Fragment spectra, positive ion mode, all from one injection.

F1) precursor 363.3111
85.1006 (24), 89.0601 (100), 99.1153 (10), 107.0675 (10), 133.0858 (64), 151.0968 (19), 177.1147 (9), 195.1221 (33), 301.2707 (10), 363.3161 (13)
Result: Fragments: 195.1221 C8H19O5+, 151.0968 C6H15O4+, 85.1006 C6H13+. [M+H]+ of C20H42O5; a weak lead is 3,6,9,12-Tetraoxatetracosan-1-ol, CCCCCCCCCCCCOCCOCCOCCOCCO or something close to it. Class: Organooxygen compounds. (p = 0.56). Elutes at 5.3 min.
Ranked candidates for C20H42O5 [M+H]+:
3,6,9,12-Tetraoxatetracosan-1-ol, CCCCCCCCCCCCOCCOCCOCCOCCO 0.39
other 0.61

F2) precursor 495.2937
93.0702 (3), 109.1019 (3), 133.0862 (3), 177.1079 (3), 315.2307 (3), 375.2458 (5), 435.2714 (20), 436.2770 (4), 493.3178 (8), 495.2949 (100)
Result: Ion formula probably C25H44NaO8+. A better scan would help confirm this. (p = 0.82). Elutes at 5.3 min.

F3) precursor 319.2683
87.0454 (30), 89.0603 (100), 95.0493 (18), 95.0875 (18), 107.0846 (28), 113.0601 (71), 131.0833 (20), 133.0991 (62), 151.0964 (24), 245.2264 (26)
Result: Fragments with one fitting formula: 113.0601 C6H9O2+, 89.0603 C4H9O2+. Commonly read as 89.0603 (polyethylene glycol unit), though other structures fit. Elutes at 5.4 min.

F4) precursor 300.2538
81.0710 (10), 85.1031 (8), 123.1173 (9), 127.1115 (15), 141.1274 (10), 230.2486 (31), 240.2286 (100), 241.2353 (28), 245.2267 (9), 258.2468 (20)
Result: The ion is C17H34NO3+. Much of the strong signal is not assigned to this ion. Elutes at 5.4 min.

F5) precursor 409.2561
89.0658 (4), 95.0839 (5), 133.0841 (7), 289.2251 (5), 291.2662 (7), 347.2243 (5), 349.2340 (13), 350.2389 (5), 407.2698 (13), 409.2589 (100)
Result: Ion formula probably C21H38NaO6+. A better scan would help confirm this. Elutes at 5.4 min.

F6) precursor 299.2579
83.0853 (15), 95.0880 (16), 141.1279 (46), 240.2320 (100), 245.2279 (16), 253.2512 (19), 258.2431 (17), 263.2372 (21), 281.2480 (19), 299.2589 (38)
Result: The ion is C18H35O3+. A better scan would help confirm this. Elutes at 5.4 min.

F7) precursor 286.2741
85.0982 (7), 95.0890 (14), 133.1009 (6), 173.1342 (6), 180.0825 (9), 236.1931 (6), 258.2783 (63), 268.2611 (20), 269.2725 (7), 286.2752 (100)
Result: The ion is C17H36NO2+. A better scan would help confirm this. (p = 0.95). Elutes at 5.4 min.

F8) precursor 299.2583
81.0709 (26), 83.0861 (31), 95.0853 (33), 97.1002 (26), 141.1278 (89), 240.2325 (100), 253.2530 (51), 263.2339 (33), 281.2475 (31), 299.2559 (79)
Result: Precursor loses H2O to 281.2475, CH2O2 to 253.2530. Fragments with one fitting formula: 141.1278 C9H17O+, 95.0853 C7H11+, 83.0861 C6H11+. Elutes at 5.4 min.

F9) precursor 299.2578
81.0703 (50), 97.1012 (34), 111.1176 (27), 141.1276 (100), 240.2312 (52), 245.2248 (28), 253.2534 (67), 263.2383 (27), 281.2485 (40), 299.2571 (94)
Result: Likely formula C18H34O3 ([M+H]+, ion C18H35O3+). (p = 0.87). Elutes at 5.5 min.
Ranked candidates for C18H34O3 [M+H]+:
10-Oxooctadecanoic acid, CCCCCCCCC(=O)CCCCCCCCC(=O)O 0.26
FA 18:1+1O, CCCCCCCCC1OC1CCCCCCCC(=O)O 0.05
other 0.69

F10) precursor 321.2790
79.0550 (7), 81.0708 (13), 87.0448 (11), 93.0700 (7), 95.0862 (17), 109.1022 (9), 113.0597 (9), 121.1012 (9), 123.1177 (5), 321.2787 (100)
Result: Fragment formulas: 121.1012 C9H13+, 95.0862 C7H11+, 87.0448 C4H7O2+, 81.0708 C6H9+. Tentatively the lipid FA 21:3 (C21H36O2, [M+H]+). (p = 0.57). Elutes at 5.6 min.

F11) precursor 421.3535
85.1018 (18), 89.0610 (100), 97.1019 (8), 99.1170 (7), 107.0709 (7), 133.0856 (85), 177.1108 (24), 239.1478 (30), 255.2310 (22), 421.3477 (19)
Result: The ion is C23H49O6+. A better scan would help confirm this. Elutes at 5.7 min.

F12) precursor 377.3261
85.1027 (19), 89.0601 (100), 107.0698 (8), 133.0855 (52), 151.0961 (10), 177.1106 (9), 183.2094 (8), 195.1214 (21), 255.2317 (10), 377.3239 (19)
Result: Ranked ion formulas (unconfirmed): C21H45O5+ (43% of fragment height). Fragments with one fitting formula: 107.0698 C4H11O3+, 89.0601 C4H9O2+. Commonly read as 89.0601 (polyethylene glycol unit), though other structures fit. Elutes at 5.7 min.

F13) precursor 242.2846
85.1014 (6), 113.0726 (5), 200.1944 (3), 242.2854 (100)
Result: The ion is C16H36N+. Elutes at 5.7 min.

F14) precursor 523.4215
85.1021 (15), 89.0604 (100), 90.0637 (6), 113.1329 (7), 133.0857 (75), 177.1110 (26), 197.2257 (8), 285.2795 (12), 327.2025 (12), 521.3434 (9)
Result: [M+H]+ of C28H58O8; a weak lead is CCCCCCCCCCCCCCOCCOCCOCCOCCOCCOCCOCCO or something close to it. Class: Organooxygen compounds. (p = 0.51). Elutes at 6.0 min.
Ranked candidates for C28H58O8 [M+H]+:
CCCCCCCCCCCCCCOCCOCCOCCOCCOCCOCCOCCO 0.26
other 0.74

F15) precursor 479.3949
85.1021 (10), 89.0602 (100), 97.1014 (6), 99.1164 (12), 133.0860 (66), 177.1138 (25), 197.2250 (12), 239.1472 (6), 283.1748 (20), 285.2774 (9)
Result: Peaks explained: 285.2774 C18H37O2+, 283.1748 C12H27O7+, 99.1164 C7H15+, 97.1014 C7H13+, 85.1021 C6H13+. [M+H]+ of C26H54O7; a weak lead is 3,6,9,12,15,18-Hexaoxadotriacontan-1-ol, CCCCCCCCCCCCCCOCCOCCOCCOCCOCCOCCO or something close to it. Class: Organooxygen compounds. (p = 0.51). Elutes at 6.0 min.
Ranked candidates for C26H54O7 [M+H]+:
3,6,9,12,15,18-Hexaoxadotriacontan-1-ol, CCCCCCCCCCCCCCOCCOCCOCCOCCOCCOCCO 0.29
other 0.71

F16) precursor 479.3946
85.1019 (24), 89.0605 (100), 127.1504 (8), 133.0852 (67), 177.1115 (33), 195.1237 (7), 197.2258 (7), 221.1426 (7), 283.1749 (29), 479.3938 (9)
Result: Assigned ions: 283.1749 C12H27O7+, 197.2258 C14H29+, 195.1237 C8H19O5+, 85.1019 C6H13+. [M+H]+ of C26H54O7; a weak lead is 3,6,9,12,15,18-Hexaoxadotriacontan-1-ol, CCCCCCCCCCCCCCOCCOCCOCCOCCOCCOCCO or something close to it. Class: Organooxygen compounds. (p = 0.51). Elutes at 6.0 min.
Ranked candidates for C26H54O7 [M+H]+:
3,6,9,12,15,18-Hexaoxadotriacontan-1-ol, CCCCCCCCCCCCCCOCCOCCOCCOCCOCCOCCO 0.29
other 0.71

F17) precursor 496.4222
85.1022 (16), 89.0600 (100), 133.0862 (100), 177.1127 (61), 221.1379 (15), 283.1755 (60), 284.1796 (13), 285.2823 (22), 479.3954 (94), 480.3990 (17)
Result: [M+NH4]+ of C26H54O7; a weak lead is 3,6,9,12,15,18-Hexaoxadotriacontan-1-ol, CCCCCCCCCCCCCCOCCOCCOCCOCCOCCOCCO or something close to it. Class: Organooxygen compounds. (p = 0.64). Elutes at 6.0 min.
Ranked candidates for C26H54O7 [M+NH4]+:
3,6,9,12,15,18-Hexaoxadotriacontan-1-ol, CCCCCCCCCCCCCCOCCOCCOCCOCCOCCOCCO 0.64
other 0.36

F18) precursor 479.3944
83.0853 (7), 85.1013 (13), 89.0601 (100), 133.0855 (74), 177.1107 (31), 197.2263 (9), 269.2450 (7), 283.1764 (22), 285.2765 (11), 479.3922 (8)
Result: [M+H]+ of C26H54O7; a weak lead is 3,6,9,12,15,18-Hexaoxadotriacontan-1-ol, CCCCCCCCCCCCCCOCCOCCOCCOCCOCCOCCO or something close to it. Class: Organooxygen compounds. (p = 0.51). Elutes at 6.0 min.
Ranked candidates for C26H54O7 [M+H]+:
3,6,9,12,15,18-Hexaoxadotriacontan-1-ol, CCCCCCCCCCCCCCOCCOCCOCCOCCOCCOCCO 0.29
other 0.71

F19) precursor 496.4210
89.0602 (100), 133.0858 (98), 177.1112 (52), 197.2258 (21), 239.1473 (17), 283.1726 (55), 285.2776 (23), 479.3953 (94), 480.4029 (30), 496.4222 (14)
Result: Fragment formulas: 479.3953 C26H55O7+, 197.2258 C14H29+. [M+NH4]+ of C26H54O7; a weak lead is 3,6,9,12,15,18-Hexaoxadotriacontan-1-ol, CCCCCCCCCCCCCCOCCOCCOCCOCCOCCOCCO or something close to it. Class: Organooxygen compounds. (p = 0.64). Elutes at 6.0 min.
Ranked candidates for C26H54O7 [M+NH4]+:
3,6,9,12,15,18-Hexaoxadotriacontan-1-ol, CCCCCCCCCCCCCCOCCOCCOCCOCCOCCOCCO 0.64
other 0.36

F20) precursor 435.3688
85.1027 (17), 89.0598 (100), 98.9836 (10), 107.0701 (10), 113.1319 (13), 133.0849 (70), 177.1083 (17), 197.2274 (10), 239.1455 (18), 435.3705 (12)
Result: The ion is C24H51O6+. A better scan would help confirm this. Elutes at 6.0 min.

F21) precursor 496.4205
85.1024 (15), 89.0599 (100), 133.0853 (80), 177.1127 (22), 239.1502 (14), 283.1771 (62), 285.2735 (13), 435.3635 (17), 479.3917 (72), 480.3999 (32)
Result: [M+NH4]+ of C26H54O7; a weak lead is 3,6,9,12,15,18-Hexaoxadotriacontan-1-ol, CCCCCCCCCCCCCCOCCOCCOCCOCCOCCOCCO or something close to it. Class: Organooxygen compounds. (p = 0.53). Elutes at 6.1 min.
Ranked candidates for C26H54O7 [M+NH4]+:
3,6,9,12,15,18-Hexaoxadotriacontan-1-ol, CCCCCCCCCCCCCCOCCOCCOCCOCCOCCOCCO 0.53
other 0.47

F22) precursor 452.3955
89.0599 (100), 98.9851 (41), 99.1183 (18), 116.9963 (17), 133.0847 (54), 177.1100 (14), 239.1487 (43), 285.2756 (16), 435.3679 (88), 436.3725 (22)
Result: Assigned ions: 435.3679 C24H51O6+, 239.1487 C10H23O6+. Ion formula probably C24H54NO6+. (p = 0.66). Elutes at 6.1 min.
Ranked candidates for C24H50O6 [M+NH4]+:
CCCCCCCCCCCCCCOCCOCCOCCOCCOCCO 0.37
other 0.63

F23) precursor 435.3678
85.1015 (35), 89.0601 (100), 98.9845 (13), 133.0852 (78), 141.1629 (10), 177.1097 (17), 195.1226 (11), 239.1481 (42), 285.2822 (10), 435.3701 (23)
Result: [M+H]+ of C24H50O6; a weak lead is CCCCCCCCCCCCCCOCCOCCOCCOCCOCCO or something close to it. Class: Organooxygen compounds. (p = 0.52). Elutes at 6.1 min.
Ranked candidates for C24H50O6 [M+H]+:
CCCCCCCCCCCCCCOCCOCCOCCOCCOCCO 0.42
other 0.58

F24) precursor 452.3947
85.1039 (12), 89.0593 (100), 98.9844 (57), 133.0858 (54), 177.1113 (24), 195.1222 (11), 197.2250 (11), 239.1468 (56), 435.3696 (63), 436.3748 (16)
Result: Ion formula probably C24H54NO6+. This ion alone may not settle the call. (p = 0.86). Elutes at 6.1 min.

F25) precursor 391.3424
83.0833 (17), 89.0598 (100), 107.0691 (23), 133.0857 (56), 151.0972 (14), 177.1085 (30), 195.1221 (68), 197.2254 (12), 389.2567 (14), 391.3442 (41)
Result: [M+H]+ of C22H46O5; a weak lead is 2-[2-[2-(2-tetradecoxyethoxy)ethoxy]ethoxy]ethanol, CCCCCCCCCCCCCCOCCOCCOCCOCCO or something close to it. Class: Organooxygen compounds. A better scan would help confirm this. (p = 0.67). Elutes at 6.1 min.
Ranked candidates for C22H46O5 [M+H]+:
2-[2-[2-(2-tetradecoxyethoxy)ethoxy]ethoxy]ethanol, CCCCCCCCCCCCCCOCCOCCOCCOCCO 0.67
other 0.33

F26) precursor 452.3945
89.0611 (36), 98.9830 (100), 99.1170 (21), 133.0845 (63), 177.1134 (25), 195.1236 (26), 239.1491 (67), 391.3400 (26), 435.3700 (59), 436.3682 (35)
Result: Likely formula C24H50O6 ([M+NH4]+, ion C24H54NO6+). Elutes at 6.1 min.

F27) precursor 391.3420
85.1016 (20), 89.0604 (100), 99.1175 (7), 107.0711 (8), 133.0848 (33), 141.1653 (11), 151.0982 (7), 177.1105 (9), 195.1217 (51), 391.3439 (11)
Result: [M+H]+ of C22H46O5; a weak lead is 2-[2-[2-(2-tetradecoxyethoxy)ethoxy]ethoxy]ethanol, CCCCCCCCCCCCCCOCCOCCOCCOCCO or something close to it. Class: Organooxygen compounds. (p = 0.69). Elutes at 6.1 min.
Ranked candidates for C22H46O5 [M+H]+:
2-[2-[2-(2-tetradecoxyethoxy)ethoxy]ethoxy]ethanol, CCCCCCCCCCCCCCOCCOCCOCCOCCO 0.69
other 0.31

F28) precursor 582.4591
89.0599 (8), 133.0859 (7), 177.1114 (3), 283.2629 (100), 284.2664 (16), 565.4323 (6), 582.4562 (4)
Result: Fragment formulas: 283.2629 C18H35O2+, 89.0599 C4H9O2+. [M+NH4]+ of C30H60O9; probably CCCCCCCCCCCCCCCC(=O)OCCOCCOCCOCCOCCOCCOCCO or a near isomer. Class: Fatty Acyls. (p = 0.75). Elutes at 6.3 min.
Ranked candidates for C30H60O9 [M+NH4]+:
CCCCCCCCCCCCCCCC(=O)OCCOCCOCCOCCOCCOCCOCCO 0.75
other 0.25

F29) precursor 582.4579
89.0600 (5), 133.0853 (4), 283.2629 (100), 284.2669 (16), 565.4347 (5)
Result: Peaks explained: 565.4347 C30H61O9+, 283.2629 C18H35O2+, 133.0853 C6H13O3+, 89.0600 C4H9O2+. [M+NH4]+ of C30H60O9; probably CCCCCCCCCCCCCCCC(=O)OCCOCCOCCOCCOCCOCCOCCO or a near isomer. Class: Fatty Acyls. (p = 0.75). Elutes at 6.4 min.
Ranked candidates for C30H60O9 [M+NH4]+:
CCCCCCCCCCCCCCCC(=O)OCCOCCOCCOCCOCCOCCOCCO 0.75
other 0.25

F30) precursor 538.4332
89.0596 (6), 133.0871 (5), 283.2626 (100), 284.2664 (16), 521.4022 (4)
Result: Fragment formulas: 521.4022 C28H57O8+, 283.2626 C18H35O2+. [M+NH4]+ of C28H56O8; probably CCCCCCCCCCCCCCCC(=O)OCCOCCOCCOCCOCCOCCO or a near isomer. Class: Fatty Acyls. (p = 0.72). Elutes at 6.4 min.
Ranked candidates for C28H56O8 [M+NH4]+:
CCCCCCCCCCCCCCCC(=O)OCCOCCOCCOCCOCCOCCO 0.72
other 0.28

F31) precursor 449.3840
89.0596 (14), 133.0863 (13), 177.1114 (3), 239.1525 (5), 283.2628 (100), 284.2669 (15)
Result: The ion is C25H53O6+. Much of the strong signal is not assigned to this ion. Elutes at 6.5 min.

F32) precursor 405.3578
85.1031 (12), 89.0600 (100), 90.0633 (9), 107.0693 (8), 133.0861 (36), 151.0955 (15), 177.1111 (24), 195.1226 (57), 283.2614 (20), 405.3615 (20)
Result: Likely formula C23H48O5 ([M+H]+, ion C23H49O5+). Class: Organooxygen compounds. A better scan would help confirm this. (p = 0.77). Elutes at 6.5 min.
Ranked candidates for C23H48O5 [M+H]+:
2-[2-[2-(2-pentadecoxyethoxy)ethoxy]ethoxy]ethanol, CCCCCCCCCCCCCCCOCCOCCOCCOCCO 0.39
other 0.61

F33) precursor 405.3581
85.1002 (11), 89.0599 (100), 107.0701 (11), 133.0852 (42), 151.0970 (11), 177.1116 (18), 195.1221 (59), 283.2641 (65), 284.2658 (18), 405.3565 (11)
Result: Assigned ions: 195.1221 C8H19O5+, 151.0970 C6H15O4+, 107.0701 C4H11O3+. [M+H]+ of C23H48O5; a weak lead is 2-[2-[2-(2-pentadecoxyethoxy)ethoxy]ethoxy]ethanol, CCCCCCCCCCCCCCCOCCOCCOCCOCCO or something close to it. Class: Organooxygen compounds. (p = 0.51). Elutes at 6.5 min.
Ranked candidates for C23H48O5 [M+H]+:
2-[2-[2-(2-pentadecoxyethoxy)ethoxy]ethoxy]ethanol, CCCCCCCCCCCCCCCOCCOCCOCCOCCO 0.33
other 0.67

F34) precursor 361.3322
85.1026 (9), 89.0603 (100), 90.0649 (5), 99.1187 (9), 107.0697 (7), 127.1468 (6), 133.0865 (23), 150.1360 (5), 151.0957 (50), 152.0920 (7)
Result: Fragment formulas: 151.0957 C6H15O4+, 107.0697 C4H11O3+. [M+H]+ of C21H44O4; probably 2-[2-(2-pentadecoxyethoxy)ethoxy]ethanol, CCCCCCCCCCCCCCCOCCOCCOCCO or a near isomer. Class: Organooxygen compounds. (p = 0.73). Elutes at 6.6 min.
Ranked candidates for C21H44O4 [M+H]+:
2-[2-(2-pentadecoxyethoxy)ethoxy]ethanol, CCCCCCCCCCCCCCCOCCOCCOCCO 0.73
other 0.27

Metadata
Organism: Homo sapiens
Instrument: maXis
Material: feces (swab extract)
Extract: 90% ethanol-water
Title: AMG Veg 500 09222016
Keywords: fecal, American Gut, plant eaters
MassIVE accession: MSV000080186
